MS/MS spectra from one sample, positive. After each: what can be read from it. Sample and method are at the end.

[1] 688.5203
688.521, 100 <C34H74NO12+ precursor> / 133.085, 28 / 89.060, 23 <C4H9O2+> / 671.496, 15 <C34H71O12+ (loss of NH3)> / 177.112, 11 / 672.499, 10 / 121.066, 5 / 685.500, 4 / 685.467, 4 / 143.106, 4 <C8H15O2+> / 85.104, 4 / 686.432, 4 / 589.440, 4 / 673.497, 4 / 686.507, 4 / 131.072, 4 / 178.120, 4 / 227.201, 4 <C14H27O2+> / 221.137, 4 <C10H21O5+> / 503.319, 4 / 257.248, 4 <C16H33O2+> / 134.088, 4 / 685.905, 3 / 685.420, 3 / 317.243, 3 / 590.443, 3 / 572.416, 3 <C31H58NO8+ (loss of C3H16O4)> / 171.137, 3 <C10H19O2+> / 324.191, 3 / 87.045, 3 <C4H7O2+> / 421.275, 3 / 117.092, 3 <C6H13O2+> / 90.064, 2 / 585.432, 2 <C33H61O8+ (loss of CH13NO4)> / 381.226, 2 / 667.347, 2
What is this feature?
Likely formula C34H70O12 ([M+NH4]+, ion C34H74NO12+). Retention time: 6.6 min.
Possible structures for C34H70O12 [M+NH4]+ (probability): 29% CCCCCCCCCCCCOCCOCCOCCOCCOCCOCCOCCOCCOCCOCCOCCO | 3% CCCCCCCCCOCCOCCOCCOCCOCCOCCOCCOCCOCCOCCOCCOCCC | 68% other

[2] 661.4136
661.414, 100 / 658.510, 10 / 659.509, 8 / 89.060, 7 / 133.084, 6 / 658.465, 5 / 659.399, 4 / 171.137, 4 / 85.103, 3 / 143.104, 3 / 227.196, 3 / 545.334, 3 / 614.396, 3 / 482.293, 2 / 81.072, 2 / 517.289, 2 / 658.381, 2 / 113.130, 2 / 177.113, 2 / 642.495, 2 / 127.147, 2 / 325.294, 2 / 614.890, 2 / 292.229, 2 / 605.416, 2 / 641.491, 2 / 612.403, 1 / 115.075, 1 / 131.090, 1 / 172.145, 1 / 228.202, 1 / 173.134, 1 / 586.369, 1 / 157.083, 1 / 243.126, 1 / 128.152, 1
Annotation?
Tentative composition C34H61O12+. This scan alone may not settle the call. Retention time: 6.6 min.

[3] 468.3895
451.363, 100 <C24H51O7+ (loss of NH3)> / 468.389, 28 <C24H54NO7+ precursor> / 283.176, 23 / 89.060, 20 / 133.086, 20 / 452.367, 14 / 177.111, 14 / 407.240, 10 / 195.121, 5 <C8H19O5+> / 294.325, 5 / 90.066, 5 / 121.100, 5 <C9H13+> / 301.277, 5 / 327.180, 4 / 227.201, 4 <C14H27O2+> / 134.099, 4 / 205.195, 4 / 231.208, 4 / 347.217, 4 / 124.081, 3 / 161.131, 3 / 453.366, 3 / 85.103, 3 / 213.214, 3 / 257.267, 3 / 315.182, 3 / 168.975, 3 / 363.307, 3 / 291.282, 3 / 409.285, 3 / 161.063, 3 / 87.044, 3 / 205.117, 3 / 131.065, 3 / 217.195, 3 / 302.280, 3
Identity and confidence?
Tentatively Hexaethylene glycol monododecyl ether, CCCCCCCCCCCCOCCOCCOCCOCCOCCOCCO or a related isomer (C24H50O7, [M+NH4]+). Likely class: Organooxygen compounds. Retention time: 6.7 min.
Possible structures for C24H50O7 [M+NH4]+ (probability): 66% Hexaethylene glycol monododecyl ether, CCCCCCCCCCCCOCCOCCOCCOCCOCCOCCO | 34% other

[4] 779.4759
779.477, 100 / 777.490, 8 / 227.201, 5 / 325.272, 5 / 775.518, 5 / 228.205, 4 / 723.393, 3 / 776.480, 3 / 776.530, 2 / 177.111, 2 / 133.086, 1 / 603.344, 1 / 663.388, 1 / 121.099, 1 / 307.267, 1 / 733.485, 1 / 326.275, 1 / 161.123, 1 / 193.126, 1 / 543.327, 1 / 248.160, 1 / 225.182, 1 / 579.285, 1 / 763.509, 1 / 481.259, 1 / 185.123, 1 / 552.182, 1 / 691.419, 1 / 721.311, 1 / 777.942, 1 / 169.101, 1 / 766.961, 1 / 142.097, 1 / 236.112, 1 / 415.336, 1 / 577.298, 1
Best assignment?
Low-mass fragments fit 169.101 C13H13+. Formula: undetermined. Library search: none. Retention time: 6.7 min.

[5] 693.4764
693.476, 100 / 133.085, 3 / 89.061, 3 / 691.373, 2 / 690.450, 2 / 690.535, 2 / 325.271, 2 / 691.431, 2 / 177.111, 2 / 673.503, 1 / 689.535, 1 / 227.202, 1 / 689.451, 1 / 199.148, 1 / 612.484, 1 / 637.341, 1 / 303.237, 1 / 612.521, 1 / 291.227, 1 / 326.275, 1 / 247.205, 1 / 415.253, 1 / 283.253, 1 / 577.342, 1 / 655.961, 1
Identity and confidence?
Tentative composition C36H69O12+. This scan alone may not settle the call. Retention time: 6.6 min.

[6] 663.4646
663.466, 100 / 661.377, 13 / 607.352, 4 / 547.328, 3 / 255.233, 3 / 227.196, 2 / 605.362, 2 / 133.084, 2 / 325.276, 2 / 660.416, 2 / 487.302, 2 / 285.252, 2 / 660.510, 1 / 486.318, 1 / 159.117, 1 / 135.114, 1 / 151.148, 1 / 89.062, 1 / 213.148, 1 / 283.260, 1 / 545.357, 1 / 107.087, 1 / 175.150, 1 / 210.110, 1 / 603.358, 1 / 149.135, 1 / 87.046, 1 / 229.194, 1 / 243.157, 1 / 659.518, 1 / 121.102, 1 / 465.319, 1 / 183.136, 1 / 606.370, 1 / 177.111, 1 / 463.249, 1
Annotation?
Low-mass fragments fit 159.117 C12H15+, 151.148 C11H19+, 121.102 C9H13+. Formula: undetermined. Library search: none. Retention time: 6.7 min.

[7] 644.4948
644.493, 100 <C32H70NO11+ precursor> / 89.060, 31 <C4H9O2+> / 133.085, 29 / 627.467, 21 <C32H67O11+ (loss of NH3)> / 641.480, 15 / 177.111, 11 / 283.241, 9 <C21H31+> / 227.196, 9 / 303.233, 9 <C20H31O2+> / 301.273, 7 <C18H37O3+> / 641.345, 7 / 642.398, 6 / 87.045, 6 / 592.374, 6 / 628.474, 6 / 171.140, 5 / 199.131, 5 / 134.090, 5 / 243.151, 5 / 345.283, 4 / 285.269, 4 / 581.322, 4 / 228.202, 4 / 629.430, 4 / 173.136, 4 / 459.274, 3 / 85.099, 3 / 343.258, 3 / 427.256, 3 / 640.350, 3 / 137.131, 3 <C10H17+> / 80.060, 3 / 461.297, 3 / 143.104, 3 / 144.111, 3 / 175.095, 3
Best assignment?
Likely CCCCCCCCCCCCOCCOCCOCCOCCOCCOCCOCCOCCOCCOCCO or a close isomer (C32H66O11, [M+NH4]+). Retention time: 6.6 min.
Possible structures for C32H66O11 [M+NH4]+ (probability): 71% CCCCCCCCCCCCOCCOCCOCCOCCOCCOCCOCCOCCOCCOCCO | 29% other

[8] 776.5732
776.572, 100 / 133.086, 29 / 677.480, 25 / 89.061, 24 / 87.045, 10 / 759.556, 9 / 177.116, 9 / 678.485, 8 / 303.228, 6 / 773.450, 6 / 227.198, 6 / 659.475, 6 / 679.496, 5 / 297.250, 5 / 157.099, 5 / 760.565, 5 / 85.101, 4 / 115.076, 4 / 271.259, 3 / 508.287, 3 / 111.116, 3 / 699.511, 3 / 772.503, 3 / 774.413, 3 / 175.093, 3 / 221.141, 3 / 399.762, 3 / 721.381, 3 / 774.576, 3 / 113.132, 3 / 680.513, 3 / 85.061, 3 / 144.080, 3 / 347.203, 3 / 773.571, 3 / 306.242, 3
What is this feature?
Tentative composition C38H82NO14+. This scan alone may not settle the call. Retention time: 6.6 min.

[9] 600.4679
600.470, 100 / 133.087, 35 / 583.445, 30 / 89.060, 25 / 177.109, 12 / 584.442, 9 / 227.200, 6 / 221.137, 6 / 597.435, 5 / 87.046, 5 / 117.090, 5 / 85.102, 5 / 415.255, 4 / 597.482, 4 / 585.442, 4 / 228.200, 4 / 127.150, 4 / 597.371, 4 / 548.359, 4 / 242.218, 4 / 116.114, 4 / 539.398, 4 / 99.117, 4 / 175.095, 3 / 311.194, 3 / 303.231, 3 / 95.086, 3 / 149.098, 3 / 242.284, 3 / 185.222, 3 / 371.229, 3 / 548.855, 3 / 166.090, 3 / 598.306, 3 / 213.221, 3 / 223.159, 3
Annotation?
Composition C30H66NO10+; not identified further. Retention time: 6.6 min.

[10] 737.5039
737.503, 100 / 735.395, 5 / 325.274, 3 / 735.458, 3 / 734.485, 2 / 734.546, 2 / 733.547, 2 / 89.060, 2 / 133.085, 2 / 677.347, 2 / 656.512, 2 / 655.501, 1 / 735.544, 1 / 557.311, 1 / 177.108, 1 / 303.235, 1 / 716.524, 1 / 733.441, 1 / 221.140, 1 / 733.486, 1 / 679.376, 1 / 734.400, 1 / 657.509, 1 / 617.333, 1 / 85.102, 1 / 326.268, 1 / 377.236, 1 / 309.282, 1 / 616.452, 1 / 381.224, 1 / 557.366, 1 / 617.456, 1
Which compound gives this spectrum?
Tentative composition C36H74NaO13+. This ion alone may not settle the call. Retention time: 6.6 min.

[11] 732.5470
732.547, 100 <C36H78NO13+ precursor> / 89.060, 38 <C4H9O2+> / 133.086, 37 / 633.456, 22 <C34H65O10+ (loss of C2H13NO3)> / 177.112, 15 / 677.343, 11 / 131.069, 10 <C6H11O3+> / 303.233, 9 <C20H31O2+> / 178.121, 9 / 715.516, 8 <C36H75O13+ (loss of NH3)> / 633.410, 7 / 617.321, 7 / 730.467, 7 / 634.460, 7 / 730.516, 6 / 716.530, 6 / 729.444, 6 / 547.333, 6 <C24H51O13+ (loss of C12H27N)> / 173.136, 6 / 257.246, 5 <C16H33O2+> / 609.369, 5 / 159.123, 5 / 729.368, 5 / 117.070, 5 <C9H9+> / 185.131, 5 / 228.209, 5 / 127.147, 4 / 224.138, 4 / 213.219, 4 / 228.187, 4 <C17H24+•> / 437.270, 4 / 729.530, 4 / 726.387, 4 / 569.311, 4 / 85.101, 4 <C6H13+> / 117.093, 4
Identity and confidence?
Likely formula C36H74O13 ([M+NH4]+, ion C36H78NO13+). Retention time: 6.6 min.
Possible structures for C36H74O13 [M+NH4]+ (probability): 38% CCCCCCCCCCCCOCCOCCOCCOCCOCCOCCOCCOCCOCCOCCOCCOCCO | 62% other

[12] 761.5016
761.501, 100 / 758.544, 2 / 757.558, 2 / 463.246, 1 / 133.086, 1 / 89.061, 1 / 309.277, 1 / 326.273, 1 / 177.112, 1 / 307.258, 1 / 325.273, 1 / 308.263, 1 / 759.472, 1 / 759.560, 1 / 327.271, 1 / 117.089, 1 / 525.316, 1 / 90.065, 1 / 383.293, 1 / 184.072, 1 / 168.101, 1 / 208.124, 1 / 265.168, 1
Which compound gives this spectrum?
Tentative composition C40H73O13+. This scan alone may not settle the call. Retention time: 6.7 min.

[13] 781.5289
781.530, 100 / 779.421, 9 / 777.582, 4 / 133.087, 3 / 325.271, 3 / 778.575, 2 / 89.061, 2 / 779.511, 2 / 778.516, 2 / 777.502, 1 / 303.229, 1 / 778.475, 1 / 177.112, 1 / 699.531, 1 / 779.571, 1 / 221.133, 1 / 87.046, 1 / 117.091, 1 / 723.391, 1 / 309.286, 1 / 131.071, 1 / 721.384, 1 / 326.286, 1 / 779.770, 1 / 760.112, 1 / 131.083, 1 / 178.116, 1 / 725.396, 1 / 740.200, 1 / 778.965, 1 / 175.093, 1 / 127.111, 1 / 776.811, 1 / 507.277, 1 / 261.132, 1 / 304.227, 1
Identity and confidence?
Tentative composition C38H78NaO14+. This ion alone may not settle the call. Retention time: 6.6 min.

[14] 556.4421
556.444, 100 <C28H62NO9+ precursor> / 89.060, 59 <C4H9O2+> / 539.415, 51 <C28H59O9+ (loss of NH3)> / 133.086, 31 / 177.112, 30 / 540.419, 29 / 371.225, 14 <C16H35O9+ (loss of C12H27N)> / 553.302, 14 / 85.103, 13 / 554.300, 12 / 227.202, 8 / 99.117, 8 <C7H15+> / 504.831, 7 / 221.135, 7 / 309.191, 7 / 103.040, 7 / 257.245, 6 / 259.239, 6 / 169.195, 6 <C12H25+> / 175.097, 5 <C8H15O4+> / 291.228, 5 / 541.436, 5 / 113.135, 5 / 217.196, 5 / 163.149, 4 / 178.114, 4 / 303.228, 4 / 161.126, 4 / 241.219, 4 / 213.229, 4 / 117.091, 4 <C6H13O2+> / 301.267, 4 / 451.357, 4 / 553.408, 4 / 493.287, 4 / 177.163, 4 <C13H21+>
What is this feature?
Likely formula C28H58O9 ([M+NH4]+, ion C28H62NO9+). This scan alone may not settle the call. Retention time: 6.6 min.
Possible structures for C28H58O9 [M+NH4]+ (probability): 40% Octaethylene glycol monododecyl ether, CCCCCCCCCCCCOCCOCCOCCOCCOCCOCCOCCOCCO | 60% other

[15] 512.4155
495.391, 100 <C26H55O8+ (loss of NH3)> / 512.414, 77 <C26H58NO8+ precursor> / 89.061, 40 / 133.086, 34 / 496.392, 21 / 177.110, 21 / 85.102, 10 <C6H13+> / 327.203, 9 <C14H31O8+ (loss of C12H27N)> / 227.201, 7 <C14H27O2+> / 497.396, 5 / 221.132, 5 / 241.217, 5 <C15H29O2+> / 257.242, 5 / 178.115, 5 / 301.274, 5 / 127.147, 5 <C9H19+> / 99.117, 5 <C7H15+> / 309.192, 4 / 328.198, 4 / 134.090, 4 / 239.146, 4 / 510.410, 3 / 509.407, 3 / 265.166, 3 / 169.195, 3 / 87.046, 3 / 451.356, 3 / 325.278, 3 / 327.165, 3 / 107.073, 3 / 213.220, 2 / 407.334, 2 / 258.247, 2 / 147.077, 2 / 510.819, 2 / 258.228, 2
Best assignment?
Tentatively Dodecylheptaglycol, CCCCCCCCCCCCOCCOCCOCCOCCOCCOCCOCCO or a related isomer (C26H54O8, [M+NH4]+). Retention time: 6.6 min.
Possible structures for C26H54O8 [M+NH4]+ (probability): 67% Dodecylheptaglycol, CCCCCCCCCCCCOCCOCCOCCOCCOCCOCCOCCO | 33% other

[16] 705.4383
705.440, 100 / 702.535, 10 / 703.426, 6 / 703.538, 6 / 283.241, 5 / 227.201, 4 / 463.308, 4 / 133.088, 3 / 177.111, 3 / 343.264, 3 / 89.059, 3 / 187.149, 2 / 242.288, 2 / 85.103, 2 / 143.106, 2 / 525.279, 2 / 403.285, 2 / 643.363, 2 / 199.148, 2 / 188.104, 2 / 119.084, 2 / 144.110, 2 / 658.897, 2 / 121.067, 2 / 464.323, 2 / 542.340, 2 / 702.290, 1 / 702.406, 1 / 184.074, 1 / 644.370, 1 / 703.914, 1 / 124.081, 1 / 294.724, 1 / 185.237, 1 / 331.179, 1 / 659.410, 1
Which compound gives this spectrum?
Tentative composition C36H65O13+. This scan alone may not settle the call. Retention time: 6.6 min.

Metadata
Species: Homo sapiens
MS platform: maXis
Study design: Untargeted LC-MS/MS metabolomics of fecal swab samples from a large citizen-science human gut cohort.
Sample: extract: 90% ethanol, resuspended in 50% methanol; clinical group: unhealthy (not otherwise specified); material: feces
Title: AmericanGut3K dataset
